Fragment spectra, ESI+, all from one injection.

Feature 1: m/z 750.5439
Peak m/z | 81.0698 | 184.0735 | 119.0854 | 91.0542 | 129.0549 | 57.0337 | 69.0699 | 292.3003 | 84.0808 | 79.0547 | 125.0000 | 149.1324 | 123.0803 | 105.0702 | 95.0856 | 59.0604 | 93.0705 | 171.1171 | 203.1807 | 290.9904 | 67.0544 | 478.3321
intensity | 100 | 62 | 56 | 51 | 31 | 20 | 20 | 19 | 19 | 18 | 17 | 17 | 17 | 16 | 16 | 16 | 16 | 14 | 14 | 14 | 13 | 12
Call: Ion formula probably C43H77NO7P+. Estimated probability 0.58.
Assigned peaks: 57.0337 C3H5O+; 67.0544 C5H7+; 69.0699 C5H9+; 79.0547 C6H7+; 81.0698 C6H9+; 91.0542 C7H7+; 93.0705 C7H9+; 95.0856 C7H11+; 105.0702 C8H9+; 119.0854 C9H11+; 123.0803 C8H11O+; 125.0000 C2H6O4P+; 129.0549 C6H9O3+; 149.1324 C11H17+; 171.1171 C13H15+; 184.0735 C5H15NO4P+; 292.3003 C20H38N+

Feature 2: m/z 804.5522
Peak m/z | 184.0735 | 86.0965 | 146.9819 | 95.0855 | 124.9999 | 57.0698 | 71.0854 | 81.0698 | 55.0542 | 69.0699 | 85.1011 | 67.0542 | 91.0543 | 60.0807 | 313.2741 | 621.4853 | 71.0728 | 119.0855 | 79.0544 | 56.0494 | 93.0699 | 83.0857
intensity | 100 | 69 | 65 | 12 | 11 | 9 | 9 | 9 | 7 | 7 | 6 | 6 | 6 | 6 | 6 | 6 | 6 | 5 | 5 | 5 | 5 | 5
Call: Ion formula probably C44H80NNaO8P+. Class: Glycerophospholipids. Estimated probability 0.88.
Assigned peaks: 55.0542 C4H7+; 56.0494 C3H6N+; 57.0698 C4H9+; 60.0807 C3H10N+; 67.0542 C5H7+; 69.0699 C5H9+; 71.0854 C5H11+; 79.0544 C6H7+; 81.0698 C6H9+; 83.0857 C6H11+; 85.1011 C6H13+; 86.0965 C5H12N+; 91.0543 C7H7+; 93.0699 C7H9+; 95.0855 C7H11+; 119.0855 C9H11+; 146.9819 C2H5NaO4P+; 313.2741 C19H37O3+

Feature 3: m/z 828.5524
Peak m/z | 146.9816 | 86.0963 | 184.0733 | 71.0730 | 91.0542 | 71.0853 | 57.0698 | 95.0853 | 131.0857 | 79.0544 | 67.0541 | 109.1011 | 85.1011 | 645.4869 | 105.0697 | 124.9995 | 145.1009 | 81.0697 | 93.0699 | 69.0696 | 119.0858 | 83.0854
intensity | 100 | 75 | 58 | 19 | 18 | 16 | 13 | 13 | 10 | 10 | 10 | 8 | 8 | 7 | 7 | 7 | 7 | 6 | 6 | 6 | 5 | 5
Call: C46H80NNaO8P+; most likely C46H80NO8P as [M+Na]+. No structure assigned. Class: Glycerophospholipids. Estimated probability 0.82.
Assigned peaks: 57.0698 C4H9+; 67.0541 C5H7+; 69.0696 C5H9+; 71.0853 C5H11+; 79.0544 C6H7+; 81.0697 C6H9+; 83.0854 C6H11+; 85.1011 C6H13+; 86.0963 C5H12N+; 91.0542 C7H7+; 93.0699 C7H9+; 95.0853 C7H11+; 105.0697 C8H9+; 109.1011 C8H13+; 119.0858 C9H11+; 131.0857 C10H11+; 145.1009 C11H13+; 146.9816 C2H5NaO4P+

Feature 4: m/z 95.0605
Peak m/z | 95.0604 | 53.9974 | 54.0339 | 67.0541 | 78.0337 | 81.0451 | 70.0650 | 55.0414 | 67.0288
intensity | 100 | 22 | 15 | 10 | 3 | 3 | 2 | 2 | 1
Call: The ion is C5H7N2+.

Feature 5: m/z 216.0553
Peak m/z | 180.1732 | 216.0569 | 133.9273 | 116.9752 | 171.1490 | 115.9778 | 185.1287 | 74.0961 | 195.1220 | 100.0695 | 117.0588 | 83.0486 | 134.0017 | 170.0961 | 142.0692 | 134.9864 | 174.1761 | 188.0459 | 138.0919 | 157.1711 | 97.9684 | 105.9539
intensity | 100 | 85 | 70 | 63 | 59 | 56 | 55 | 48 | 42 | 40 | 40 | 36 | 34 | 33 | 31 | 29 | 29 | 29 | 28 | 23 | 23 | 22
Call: By mass alone: 138.0919 C8H12NO+. No formula scored well. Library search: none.

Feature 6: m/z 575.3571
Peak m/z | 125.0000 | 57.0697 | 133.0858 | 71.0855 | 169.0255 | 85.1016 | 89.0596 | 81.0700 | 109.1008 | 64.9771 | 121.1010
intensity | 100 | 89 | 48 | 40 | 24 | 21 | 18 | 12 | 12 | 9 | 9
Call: By mass alone: 133.0858 C6H13O3+, 121.1010 C9H13+, 109.1008 C8H13+, 89.0596 C4H9O2+, 85.1016 C6H13+, 81.0700 C6H9+, 71.0855 C5H11+, 57.0697 C4H9+. Often a marker: 133.0858 (polyethylene glycol unit), 89.0596 (polyethylene glycol unit); isomers are possible. Candidate ion formulas, none certain: C26H56O11P+ (95% of fragment height); C31H52NaO8+ (95% of fragment height). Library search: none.

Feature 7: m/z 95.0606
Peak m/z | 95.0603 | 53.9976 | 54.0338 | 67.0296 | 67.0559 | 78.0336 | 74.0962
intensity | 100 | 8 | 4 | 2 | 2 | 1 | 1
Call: The ion is C5H7N2+.

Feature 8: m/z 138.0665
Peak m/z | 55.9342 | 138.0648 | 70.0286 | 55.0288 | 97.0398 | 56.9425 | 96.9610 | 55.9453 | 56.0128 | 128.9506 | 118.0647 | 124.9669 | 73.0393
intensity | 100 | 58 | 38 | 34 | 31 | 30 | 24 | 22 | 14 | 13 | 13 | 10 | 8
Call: By mass alone: 97.0398 C4H5N2O+, 70.0286 C3H4NO+, 56.0128 C2H2NO+, 55.0288 C2H3N2+. No formula scored well. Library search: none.

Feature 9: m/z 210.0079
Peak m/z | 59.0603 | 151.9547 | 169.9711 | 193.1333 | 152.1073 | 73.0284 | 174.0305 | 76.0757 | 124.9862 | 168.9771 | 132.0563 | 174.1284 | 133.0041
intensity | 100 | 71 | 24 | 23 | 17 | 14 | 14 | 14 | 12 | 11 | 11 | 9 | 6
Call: Losses from the precursor: HCl to 174.0305. By mass alone: 73.0284 C3H5O2+. No formula scored well. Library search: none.

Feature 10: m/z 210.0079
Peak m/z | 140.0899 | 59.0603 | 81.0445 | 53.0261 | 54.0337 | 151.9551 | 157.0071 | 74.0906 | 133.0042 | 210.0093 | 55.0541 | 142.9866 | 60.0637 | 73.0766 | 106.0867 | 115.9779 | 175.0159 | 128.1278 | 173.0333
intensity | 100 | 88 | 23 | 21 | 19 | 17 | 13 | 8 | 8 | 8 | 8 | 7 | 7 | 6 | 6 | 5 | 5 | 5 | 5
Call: By mass alone: 55.0541 C4H7+, 54.0337 C3H4N+. No formula scored well. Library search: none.

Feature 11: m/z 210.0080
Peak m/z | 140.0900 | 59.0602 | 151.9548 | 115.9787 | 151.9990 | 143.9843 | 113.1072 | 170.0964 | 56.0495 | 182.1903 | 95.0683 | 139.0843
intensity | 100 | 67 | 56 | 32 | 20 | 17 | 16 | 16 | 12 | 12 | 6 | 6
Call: By mass alone: 56.0495 C3H6N+. No formula scored well. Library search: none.

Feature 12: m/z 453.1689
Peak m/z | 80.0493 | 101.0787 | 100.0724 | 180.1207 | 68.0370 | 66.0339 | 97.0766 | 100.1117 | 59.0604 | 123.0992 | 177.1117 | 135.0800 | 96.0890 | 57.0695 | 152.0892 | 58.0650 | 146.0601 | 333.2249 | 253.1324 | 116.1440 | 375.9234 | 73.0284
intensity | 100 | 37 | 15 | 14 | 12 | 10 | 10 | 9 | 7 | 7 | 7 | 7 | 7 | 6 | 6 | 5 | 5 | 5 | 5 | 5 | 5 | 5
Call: By mass alone: 100.1117 C6H14N+, 97.0766 C5H9N2+, 80.0493 C5H6N+, 66.0339 C4H4N+, 59.0604 C2H7N2+, 58.0650 C3H8N+, 57.0695 C4H9+. No formula scored well. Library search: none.

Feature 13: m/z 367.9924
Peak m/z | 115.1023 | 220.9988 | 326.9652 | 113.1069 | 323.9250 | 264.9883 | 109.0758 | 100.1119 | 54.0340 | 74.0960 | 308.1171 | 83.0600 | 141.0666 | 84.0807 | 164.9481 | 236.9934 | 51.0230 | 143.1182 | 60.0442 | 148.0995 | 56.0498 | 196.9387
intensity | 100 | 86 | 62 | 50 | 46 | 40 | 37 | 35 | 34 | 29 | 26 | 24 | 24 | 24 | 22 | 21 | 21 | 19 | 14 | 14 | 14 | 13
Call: By mass alone: 143.1182 C7H15N2O+, 113.1069 C6H13N2+, 109.0758 C6H9N2+, 100.1119 C6H14N+, 84.0807 C5H10N+, 83.0600 C4H7N2+, 74.0960 C4H12N+, 60.0442 C2H6NO+, 56.0498 C3H6N+, 54.0340 C3H4N+, 51.0230 C4H3+. Often a marker: 84.0807 (lysine or pipecolate immonium); isomers are possible. No formula scored well. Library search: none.

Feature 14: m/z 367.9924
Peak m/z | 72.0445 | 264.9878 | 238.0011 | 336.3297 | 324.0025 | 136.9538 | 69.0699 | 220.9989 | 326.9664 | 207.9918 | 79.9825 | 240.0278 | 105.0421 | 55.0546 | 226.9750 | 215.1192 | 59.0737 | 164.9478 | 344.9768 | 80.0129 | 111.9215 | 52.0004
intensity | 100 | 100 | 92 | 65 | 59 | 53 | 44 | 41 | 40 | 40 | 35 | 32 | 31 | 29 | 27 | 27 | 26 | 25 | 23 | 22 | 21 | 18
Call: Losses from the precursor: CO2 to 324.0025. By mass alone: 80.0129 C4H2NO+, 72.0445 C3H6NO+, 69.0699 C5H9+, 55.0546 C4H7+. Candidate ion formulas, none certain: C10H10NO12S+ (66% of fragment height). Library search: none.

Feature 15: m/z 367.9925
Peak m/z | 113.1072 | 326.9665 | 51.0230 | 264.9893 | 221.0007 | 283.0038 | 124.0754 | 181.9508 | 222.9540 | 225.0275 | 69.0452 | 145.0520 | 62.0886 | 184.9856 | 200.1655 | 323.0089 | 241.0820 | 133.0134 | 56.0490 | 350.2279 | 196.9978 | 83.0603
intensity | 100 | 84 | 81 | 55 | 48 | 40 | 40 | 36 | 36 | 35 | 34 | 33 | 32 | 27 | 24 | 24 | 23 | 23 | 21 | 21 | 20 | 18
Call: By mass alone: 113.1072 C6H13N2+, 83.0603 C4H7N2+, 69.0452 C3H5N2+, 56.0490 C3H6N+, 51.0230 C4H3+. No formula scored well. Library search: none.
